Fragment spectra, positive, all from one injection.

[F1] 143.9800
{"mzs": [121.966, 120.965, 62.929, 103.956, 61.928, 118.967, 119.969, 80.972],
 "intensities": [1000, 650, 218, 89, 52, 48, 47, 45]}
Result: Likely inorganic or metal-containing ion. Confidence 0.80. Retention 769 s.

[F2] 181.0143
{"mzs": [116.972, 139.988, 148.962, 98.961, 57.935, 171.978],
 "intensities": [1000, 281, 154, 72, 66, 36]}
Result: Likely inorganic or metal-containing ion. Confidence 0.80. Retention 770 s.

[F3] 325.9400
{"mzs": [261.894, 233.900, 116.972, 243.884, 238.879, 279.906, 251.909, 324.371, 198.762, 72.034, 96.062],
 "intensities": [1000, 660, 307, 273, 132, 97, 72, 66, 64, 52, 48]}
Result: Likely inorganic or metal-containing ion. Confidence 0.80. Retention 773 s.

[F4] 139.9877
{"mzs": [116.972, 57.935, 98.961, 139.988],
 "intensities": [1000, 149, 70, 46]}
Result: Likely inorganic or metal-containing ion. Confidence 0.80. Retention 793 s.

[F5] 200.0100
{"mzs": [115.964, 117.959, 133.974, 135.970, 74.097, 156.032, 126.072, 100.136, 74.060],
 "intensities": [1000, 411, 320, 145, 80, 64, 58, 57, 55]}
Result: Likely inorganic or metal-containing ion. Confidence 0.80. Retention 797 s.

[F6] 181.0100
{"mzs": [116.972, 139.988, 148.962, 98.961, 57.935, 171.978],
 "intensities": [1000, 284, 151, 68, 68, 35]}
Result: Likely inorganic or metal-containing ion. Confidence 0.80. Retention 801 s.

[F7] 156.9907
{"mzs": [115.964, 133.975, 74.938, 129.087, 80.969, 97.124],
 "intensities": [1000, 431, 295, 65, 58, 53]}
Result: Likely inorganic or metal-containing ion. Confidence 0.80. Retention 807 s.

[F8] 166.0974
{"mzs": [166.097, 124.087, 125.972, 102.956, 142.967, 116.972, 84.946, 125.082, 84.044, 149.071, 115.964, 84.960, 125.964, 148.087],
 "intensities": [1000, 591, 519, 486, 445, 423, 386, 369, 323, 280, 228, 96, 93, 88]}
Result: The ion is C8H12N3O+. Some main peaks are unassigned, so the spectrum may be mixed. Retention 821 s.

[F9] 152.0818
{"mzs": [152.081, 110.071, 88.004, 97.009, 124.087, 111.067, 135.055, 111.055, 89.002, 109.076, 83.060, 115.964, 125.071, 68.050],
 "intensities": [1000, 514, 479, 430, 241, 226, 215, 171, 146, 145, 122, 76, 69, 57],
 "assignment": ["precursor", "C5H8N3+ loss of C2H2O", "", "", "C6H10N3+ loss of CO", "", "C7H7N2O+ loss of NH3", "C5H7N2O+ loss of C2H3N", "", "C6H9N2+ loss of HNCO", "C4H7N2+ loss of C3H3NO", "", "C6H9N2O+ loss of HCN", "C4H6N+ loss of C3H4N2O"]}
Result: Tentative composition C7H10N3O+. Confidence 0.75. Retention 823 s.

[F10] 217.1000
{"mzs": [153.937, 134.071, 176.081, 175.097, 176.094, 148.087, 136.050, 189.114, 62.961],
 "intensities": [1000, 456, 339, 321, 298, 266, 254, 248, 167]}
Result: Not annotated. Retention 823 s.

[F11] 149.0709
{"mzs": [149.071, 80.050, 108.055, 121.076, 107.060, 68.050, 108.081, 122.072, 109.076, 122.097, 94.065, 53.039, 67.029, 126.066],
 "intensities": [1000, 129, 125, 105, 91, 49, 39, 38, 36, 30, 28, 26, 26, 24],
 "assignment": ["precursor", "C5H6N+ loss of C3H3NO", "", "C7H9N2+ loss of CO", "C6H7N2+ loss of C2H2O", "C4H6N+ loss of C4H3NO", "", "", "", "", "C6H8N+ loss of C2HNO", "C4H5+ loss of C4H4N2O", "C3H3N2+ loss of C5H6O", ""]}
Result: Tentative composition C8H9N2O+. Possibly formed in the source. Confidence 0.77. Retention 823 s.

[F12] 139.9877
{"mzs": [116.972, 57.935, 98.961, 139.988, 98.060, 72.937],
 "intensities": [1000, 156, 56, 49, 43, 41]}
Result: Likely inorganic or metal-containing ion. This scan alone may not settle the call. Confidence 0.78. Retention 824 s.

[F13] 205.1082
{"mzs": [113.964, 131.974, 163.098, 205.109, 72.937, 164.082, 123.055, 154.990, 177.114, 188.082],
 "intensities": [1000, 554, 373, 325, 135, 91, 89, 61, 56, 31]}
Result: The ion is C10H13N4O+. Another ion of the same compound would help confirm this. Some main peaks are unassigned, so the spectrum may be mixed. Retention 824 s.

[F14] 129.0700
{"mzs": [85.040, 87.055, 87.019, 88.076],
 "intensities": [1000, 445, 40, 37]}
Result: No confident match or formula. Retention 825 s.

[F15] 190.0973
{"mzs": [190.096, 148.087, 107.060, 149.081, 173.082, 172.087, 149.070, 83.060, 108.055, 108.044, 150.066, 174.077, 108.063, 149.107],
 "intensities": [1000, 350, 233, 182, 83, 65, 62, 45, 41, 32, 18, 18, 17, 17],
 "assignment": ["precursor", "C8H10N3+ loss of C2H2O", "C6H7N2+ loss of C4H5NO", "", "", "C10H10N3+ loss of H2O", "C8H9N2O+ loss of C2H3N", "C4H7N2+", "C5H6N3+ loss of C5H6O", "C6H6NO+ loss of C4H6N2", "C7H8N3O+ loss of C3H4", "", "", ""]}
Result: Likely formula C10H11N3O ([M+H]+, ion C10H12N3O+). Confidence 0.79. Retention 825 s.
Chance of each structure for C10H11N3O [M+H]+: Cc1cc(C)n2c(=O)cc(C)nc2n1 (in silico) 0.10; none of these 0.90

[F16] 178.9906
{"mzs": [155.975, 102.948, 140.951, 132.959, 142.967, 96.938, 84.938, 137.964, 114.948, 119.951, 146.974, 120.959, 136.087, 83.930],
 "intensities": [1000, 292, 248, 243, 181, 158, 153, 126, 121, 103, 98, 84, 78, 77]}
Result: Likely inorganic or metal-containing ion. Confidence 0.80. Retention 826 s.

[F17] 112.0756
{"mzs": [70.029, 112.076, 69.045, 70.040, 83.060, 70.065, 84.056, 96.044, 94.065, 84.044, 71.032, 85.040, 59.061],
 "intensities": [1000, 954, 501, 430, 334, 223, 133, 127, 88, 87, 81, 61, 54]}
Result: Likely formula C6H9NO ([M+H]+, ion C6H10NO+). Retention 826 s.

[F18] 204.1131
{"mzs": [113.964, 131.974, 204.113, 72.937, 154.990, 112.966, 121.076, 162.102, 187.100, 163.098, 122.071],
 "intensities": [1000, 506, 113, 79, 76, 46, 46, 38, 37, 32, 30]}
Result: Tentative composition C11H14N3O+. The call may need more than this one scan. Some main peaks are unassigned, so the spectrum may be mixed. Retention 827 s.

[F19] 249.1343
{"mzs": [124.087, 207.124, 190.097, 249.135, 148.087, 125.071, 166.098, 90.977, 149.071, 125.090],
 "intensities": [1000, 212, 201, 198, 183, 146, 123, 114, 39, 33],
 "assignment": ["C6H10N3+", "C10H15N4O+ loss of C2H2O", "C10H12N3O+ loss of C2H5NO", "precursor", "C8H10N3+", "C6H9N2O+", "C8H12N3O+ loss of C4H5NO", "", "", ""]}
Result: Tentative composition C12H17N4O2+. Confidence 0.57. Retention 827 s.

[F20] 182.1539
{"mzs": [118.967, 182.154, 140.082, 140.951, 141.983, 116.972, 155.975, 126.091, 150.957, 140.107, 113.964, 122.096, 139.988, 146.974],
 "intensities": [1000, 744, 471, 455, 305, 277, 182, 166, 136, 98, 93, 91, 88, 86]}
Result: Tentative composition C11H20NO+. The call may need more than this one scan. Some main peaks are unassigned, so the spectrum may be mixed. Retention 828 s.

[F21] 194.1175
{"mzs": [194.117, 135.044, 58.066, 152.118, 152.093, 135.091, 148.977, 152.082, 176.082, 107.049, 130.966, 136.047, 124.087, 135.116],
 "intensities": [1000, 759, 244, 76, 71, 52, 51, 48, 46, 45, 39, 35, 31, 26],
 "assignment": ["precursor", "C8H7O2+ loss of C3H9N", "C3H8N+", "", "", "", "", "", "", "C7H7O+ loss of C4H9NO", "", "", "", ""]}
Result: Likely formula C11H15NO2 ([M+H]+, ion C11H16NO2+). This scan alone may not settle the call. Confidence 0.79. Retention 828 s.

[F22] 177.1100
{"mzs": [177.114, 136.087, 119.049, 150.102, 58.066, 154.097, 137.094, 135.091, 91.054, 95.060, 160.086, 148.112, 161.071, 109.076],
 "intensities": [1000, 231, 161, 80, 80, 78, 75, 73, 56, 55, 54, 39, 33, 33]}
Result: Unassigned. Retention 828 s.

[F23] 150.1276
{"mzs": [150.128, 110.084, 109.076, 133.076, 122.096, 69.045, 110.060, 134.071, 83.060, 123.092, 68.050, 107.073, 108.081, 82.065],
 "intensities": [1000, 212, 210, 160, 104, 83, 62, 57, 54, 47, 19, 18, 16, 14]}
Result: The ion is C10H16N+. Retention 830 s.

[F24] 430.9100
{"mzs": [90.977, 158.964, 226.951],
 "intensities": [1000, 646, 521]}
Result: Likely inorganic or metal-containing ion. Confidence 0.80. Retention 830 s.

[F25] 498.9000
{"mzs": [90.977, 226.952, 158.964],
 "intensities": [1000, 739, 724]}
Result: Probably not a sample metabolite as such: salt cluster ion, C7H3O10F6Na6+. Confidence 0.96. Retention 831 s.

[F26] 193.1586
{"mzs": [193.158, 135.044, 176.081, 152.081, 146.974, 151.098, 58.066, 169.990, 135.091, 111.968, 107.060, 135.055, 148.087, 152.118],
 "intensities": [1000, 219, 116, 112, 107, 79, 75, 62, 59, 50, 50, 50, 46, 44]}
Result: Tentative composition C13H21O+. The call may need more than this one scan. Retention 831 s.

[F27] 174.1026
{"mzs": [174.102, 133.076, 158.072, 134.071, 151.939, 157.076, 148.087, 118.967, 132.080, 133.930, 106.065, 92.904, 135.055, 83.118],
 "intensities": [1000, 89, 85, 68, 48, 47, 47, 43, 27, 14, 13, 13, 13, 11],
 "assignment": ["precursor", "C8H9N2+ loss of C2H3N", "C9H8N3+ loss of CH4", "C7H8N3+ loss of C3H4", "", "C10H9N2+ loss of NH3", "C8H10N3+ loss of C2H2", "", "C9H10N+ loss of CH2N2", "", "C7H8N+ loss of C3H4N2", "", "", ""]}
Result: Tentative composition C10H12N3+. Confidence 0.88. Retention 832 s.

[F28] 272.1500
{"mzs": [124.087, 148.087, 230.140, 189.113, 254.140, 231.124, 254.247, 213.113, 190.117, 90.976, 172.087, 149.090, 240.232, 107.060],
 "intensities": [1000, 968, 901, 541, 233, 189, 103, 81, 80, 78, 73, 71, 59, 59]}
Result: Losses from the precursor: H2O to 254.140, C2H2O to 230.140. Retention 832 s.

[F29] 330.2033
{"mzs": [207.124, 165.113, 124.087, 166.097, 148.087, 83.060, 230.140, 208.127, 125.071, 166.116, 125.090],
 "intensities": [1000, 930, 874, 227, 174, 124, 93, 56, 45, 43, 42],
 "assignment": ["C10H15N4O+", "C8H13N4+", "C6H10N3+", "C8H12N3O+", "C8H10N3+", "C4H7N2+", "C12H16N5+", "", "C6H9N2O+", "", ""]}
Result: Tentative composition C16H24N7O+. Another ion of the same compound would help confirm this. Confidence 0.57. Retention 832 s.

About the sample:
MS platform: Q Exactive
Sample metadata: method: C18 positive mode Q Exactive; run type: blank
Dataset: ONR Primary - Human-Plasma
Keywords: GNPS, metabolomics, sleep, humans
